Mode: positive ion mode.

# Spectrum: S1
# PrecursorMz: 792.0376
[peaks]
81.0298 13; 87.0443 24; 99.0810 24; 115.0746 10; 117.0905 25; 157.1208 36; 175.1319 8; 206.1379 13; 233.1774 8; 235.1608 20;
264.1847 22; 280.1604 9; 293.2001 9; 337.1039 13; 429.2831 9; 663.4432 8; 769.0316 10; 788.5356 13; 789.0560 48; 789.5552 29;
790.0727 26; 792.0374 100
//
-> By mass alone: 87.0443 C4H7O2+. No formula scored well. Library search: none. Elutes at 9.4 min.

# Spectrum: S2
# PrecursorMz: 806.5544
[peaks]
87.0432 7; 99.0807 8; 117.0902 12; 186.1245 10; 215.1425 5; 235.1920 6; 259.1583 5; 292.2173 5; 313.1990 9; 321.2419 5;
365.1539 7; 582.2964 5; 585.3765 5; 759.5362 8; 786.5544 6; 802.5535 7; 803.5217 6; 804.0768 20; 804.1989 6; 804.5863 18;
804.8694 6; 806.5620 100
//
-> By mass alone: 99.0807 C6H11O+, 87.0432 C4H7O2+. No formula scored well. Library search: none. Elutes at 9.4 min.

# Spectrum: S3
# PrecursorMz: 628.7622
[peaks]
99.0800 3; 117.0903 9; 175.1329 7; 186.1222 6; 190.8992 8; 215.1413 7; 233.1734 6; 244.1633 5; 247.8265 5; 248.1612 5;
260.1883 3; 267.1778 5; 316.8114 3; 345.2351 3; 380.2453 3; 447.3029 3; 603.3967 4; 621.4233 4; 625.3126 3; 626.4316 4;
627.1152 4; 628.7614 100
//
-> Reads as inorganic or metal-containing ion. A better scan would help confirm this. Elutes at 9.5 min.

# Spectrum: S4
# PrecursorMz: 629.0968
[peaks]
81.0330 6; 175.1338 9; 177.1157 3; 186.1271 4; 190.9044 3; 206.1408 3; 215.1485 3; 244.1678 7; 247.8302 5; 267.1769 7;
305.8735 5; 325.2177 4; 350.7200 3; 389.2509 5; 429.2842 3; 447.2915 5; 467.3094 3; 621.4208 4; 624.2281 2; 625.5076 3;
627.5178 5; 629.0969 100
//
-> Reads as inorganic or metal-containing ion. A better scan would help confirm this. Elutes at 9.5 min.

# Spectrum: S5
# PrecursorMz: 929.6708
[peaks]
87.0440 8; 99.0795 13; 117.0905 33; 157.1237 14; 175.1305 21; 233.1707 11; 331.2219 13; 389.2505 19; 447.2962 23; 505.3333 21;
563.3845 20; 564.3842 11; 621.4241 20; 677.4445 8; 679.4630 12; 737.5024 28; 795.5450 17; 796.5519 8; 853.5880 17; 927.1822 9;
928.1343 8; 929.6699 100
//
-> By mass alone: 87.0440 C4H7O2+. No formula scored well. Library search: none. Elutes at 9.5 min.

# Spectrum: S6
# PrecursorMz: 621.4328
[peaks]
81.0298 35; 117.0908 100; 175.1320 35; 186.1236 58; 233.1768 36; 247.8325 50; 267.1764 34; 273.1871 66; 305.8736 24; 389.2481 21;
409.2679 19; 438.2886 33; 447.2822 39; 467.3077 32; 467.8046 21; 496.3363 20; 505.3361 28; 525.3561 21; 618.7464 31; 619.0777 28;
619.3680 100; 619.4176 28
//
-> By mass alone: 117.0908 C6H13O2+. No formula scored well. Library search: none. Elutes at 9.6 min.

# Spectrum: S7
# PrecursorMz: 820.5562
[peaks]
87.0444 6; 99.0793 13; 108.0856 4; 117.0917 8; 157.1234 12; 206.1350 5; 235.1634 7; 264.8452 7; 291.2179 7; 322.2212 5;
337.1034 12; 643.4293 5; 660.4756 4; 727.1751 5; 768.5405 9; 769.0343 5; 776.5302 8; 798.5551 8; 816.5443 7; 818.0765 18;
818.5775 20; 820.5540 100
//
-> By mass alone: 87.0444 C4H7O2+. No formula scored well. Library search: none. Elutes at 9.6 min.

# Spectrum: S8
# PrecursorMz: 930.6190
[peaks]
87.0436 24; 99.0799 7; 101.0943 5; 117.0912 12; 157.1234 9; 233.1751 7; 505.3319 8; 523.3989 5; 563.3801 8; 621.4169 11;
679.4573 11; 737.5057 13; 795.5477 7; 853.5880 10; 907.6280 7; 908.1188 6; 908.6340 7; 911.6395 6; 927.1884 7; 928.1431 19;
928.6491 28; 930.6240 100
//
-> By mass alone: 117.0912 C6H13O2+, 87.0436 C4H7O2+. No formula scored well. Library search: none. Elutes at 9.6 min.

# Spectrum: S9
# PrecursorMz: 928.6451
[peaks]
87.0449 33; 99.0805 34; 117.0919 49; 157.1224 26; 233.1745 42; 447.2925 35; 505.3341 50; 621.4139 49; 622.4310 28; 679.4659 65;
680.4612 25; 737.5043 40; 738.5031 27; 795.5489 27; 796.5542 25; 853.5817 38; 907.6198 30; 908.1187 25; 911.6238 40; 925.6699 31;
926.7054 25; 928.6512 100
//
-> By mass alone: 157.1224 C9H17O2+, 99.0805 C6H11O+. No formula scored well. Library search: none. Elutes at 9.6 min.

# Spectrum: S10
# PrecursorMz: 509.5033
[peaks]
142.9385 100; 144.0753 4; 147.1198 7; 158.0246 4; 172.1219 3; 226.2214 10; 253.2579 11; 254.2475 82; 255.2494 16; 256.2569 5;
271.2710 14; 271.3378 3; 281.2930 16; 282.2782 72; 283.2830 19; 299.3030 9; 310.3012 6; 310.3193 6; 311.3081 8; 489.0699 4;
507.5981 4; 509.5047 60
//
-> Ion formula C32H65N2O2+; adduct and structure open. A better scan would help confirm this. Elutes at 9.7 min.
Annotated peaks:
- 254.2475 C16H32NO+
- 281.2930 C18H37N2+
- 282.2782 C18H36NO+
- 509.5047 precursor

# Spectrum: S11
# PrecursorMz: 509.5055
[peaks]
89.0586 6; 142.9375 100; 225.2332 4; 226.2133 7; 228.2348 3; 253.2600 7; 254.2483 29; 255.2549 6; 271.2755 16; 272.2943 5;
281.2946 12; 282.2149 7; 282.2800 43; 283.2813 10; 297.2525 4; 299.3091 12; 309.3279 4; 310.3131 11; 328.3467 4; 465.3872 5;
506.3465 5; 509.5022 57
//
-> Ion formula probably C32H65N2O2+. A better scan would help confirm this. Elutes at 9.7 min.

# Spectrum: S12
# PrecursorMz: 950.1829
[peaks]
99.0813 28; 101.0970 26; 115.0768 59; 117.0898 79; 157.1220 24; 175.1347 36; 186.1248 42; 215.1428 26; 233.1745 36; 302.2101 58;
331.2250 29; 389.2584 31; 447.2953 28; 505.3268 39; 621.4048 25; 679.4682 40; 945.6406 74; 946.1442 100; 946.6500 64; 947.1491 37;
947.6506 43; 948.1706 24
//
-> By mass alone: 157.1220 C9H17O2+. No formula scored well. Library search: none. Elutes at 9.7 min.

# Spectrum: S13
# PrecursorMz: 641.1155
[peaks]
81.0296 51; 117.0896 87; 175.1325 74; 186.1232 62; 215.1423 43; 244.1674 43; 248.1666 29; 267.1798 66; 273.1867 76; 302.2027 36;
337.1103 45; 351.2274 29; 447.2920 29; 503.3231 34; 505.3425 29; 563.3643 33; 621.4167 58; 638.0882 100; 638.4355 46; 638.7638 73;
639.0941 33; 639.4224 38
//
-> Ion formula probably C30H25O16+. A better scan would help confirm this. Much of the strong signal is not assigned to this ion. Elutes at 9.7 min.

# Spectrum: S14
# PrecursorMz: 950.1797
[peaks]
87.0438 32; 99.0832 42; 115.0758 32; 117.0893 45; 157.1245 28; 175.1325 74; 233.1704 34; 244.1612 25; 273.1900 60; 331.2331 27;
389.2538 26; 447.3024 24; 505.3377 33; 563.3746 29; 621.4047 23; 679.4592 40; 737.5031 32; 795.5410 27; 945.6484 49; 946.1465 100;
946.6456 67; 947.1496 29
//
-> By mass alone: 115.0758 C6H11O2+, 87.0438 C4H7O2+. No formula scored well. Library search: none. Elutes at 9.8 min.

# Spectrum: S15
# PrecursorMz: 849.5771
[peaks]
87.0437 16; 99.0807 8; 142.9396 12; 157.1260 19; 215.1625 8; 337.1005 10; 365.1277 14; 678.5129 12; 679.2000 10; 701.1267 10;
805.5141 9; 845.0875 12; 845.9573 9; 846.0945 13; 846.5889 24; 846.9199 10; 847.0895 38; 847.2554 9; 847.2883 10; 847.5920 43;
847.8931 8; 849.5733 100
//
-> By mass alone: 99.0807 C6H11O+, 87.0437 C4H7O2+. No formula scored well. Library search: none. Elutes at 9.8 min.

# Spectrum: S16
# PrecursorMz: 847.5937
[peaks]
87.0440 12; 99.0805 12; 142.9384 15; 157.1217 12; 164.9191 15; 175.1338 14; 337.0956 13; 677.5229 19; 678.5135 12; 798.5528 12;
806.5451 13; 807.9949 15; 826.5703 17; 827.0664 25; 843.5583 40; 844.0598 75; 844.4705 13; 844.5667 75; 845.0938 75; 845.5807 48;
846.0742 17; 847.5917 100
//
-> By mass alone: 157.1217 C9H17O2+, 99.0805 C6H11O+, 87.0440 C4H7O2+. No formula scored well. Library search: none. Elutes at 9.8 min.

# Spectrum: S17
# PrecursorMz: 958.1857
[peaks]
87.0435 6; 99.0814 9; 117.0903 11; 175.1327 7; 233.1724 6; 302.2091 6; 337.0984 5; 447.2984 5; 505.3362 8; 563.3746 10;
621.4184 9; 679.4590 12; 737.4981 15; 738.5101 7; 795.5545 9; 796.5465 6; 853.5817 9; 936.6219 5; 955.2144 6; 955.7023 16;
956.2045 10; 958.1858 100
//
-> By mass alone: 87.0435 C4H7O2+. No formula scored well. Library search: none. Elutes at 9.8 min.

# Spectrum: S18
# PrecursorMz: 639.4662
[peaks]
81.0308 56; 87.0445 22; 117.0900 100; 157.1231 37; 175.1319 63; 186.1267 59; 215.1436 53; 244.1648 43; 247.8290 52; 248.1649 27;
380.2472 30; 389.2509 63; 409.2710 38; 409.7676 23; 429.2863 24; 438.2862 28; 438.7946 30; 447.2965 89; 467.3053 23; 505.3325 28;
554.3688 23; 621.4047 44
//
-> By mass alone: 87.0445 C4H7O2+. No formula scored well. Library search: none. Elutes at 9.8 min.

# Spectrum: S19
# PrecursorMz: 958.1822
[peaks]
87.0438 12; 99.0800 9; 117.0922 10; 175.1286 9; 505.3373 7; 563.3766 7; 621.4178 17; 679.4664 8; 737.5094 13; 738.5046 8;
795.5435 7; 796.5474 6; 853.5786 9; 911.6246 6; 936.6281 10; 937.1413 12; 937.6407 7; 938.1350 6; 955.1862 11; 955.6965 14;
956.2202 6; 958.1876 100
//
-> By mass alone: 99.0800 C6H11O+, 87.0438 C4H7O2+. No formula scored well. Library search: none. Elutes at 9.8 min.

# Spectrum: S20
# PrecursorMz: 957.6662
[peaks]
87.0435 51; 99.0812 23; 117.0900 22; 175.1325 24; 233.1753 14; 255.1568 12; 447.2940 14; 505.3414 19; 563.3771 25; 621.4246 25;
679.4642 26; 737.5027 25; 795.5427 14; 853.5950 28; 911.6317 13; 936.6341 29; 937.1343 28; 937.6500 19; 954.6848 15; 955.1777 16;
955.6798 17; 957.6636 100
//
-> By mass alone: 87.0435 C4H7O2+. No formula scored well. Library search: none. Elutes at 9.9 min.

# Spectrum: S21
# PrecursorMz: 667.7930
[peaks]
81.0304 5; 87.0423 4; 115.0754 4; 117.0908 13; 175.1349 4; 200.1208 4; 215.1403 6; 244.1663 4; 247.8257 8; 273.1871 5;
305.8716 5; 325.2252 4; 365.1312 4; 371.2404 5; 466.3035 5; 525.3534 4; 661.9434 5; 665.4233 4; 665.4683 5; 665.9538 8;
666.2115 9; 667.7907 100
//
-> Reads as inorganic or metal-containing ion. A better scan would help confirm this. Elutes at 9.9 min.

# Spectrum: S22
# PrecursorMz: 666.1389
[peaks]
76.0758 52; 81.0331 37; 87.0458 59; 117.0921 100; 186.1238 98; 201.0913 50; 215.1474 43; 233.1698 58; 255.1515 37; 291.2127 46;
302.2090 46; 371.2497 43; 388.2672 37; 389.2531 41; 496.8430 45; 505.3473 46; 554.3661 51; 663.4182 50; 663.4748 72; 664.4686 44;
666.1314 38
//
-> Reads as inorganic or metal-containing ion. A better scan would help confirm this. Elutes at 9.9 min.

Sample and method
Organism or sample type: Homo sapiens
Mass spectrometer: maXis
Material: feces
Title: Danone fermentation study
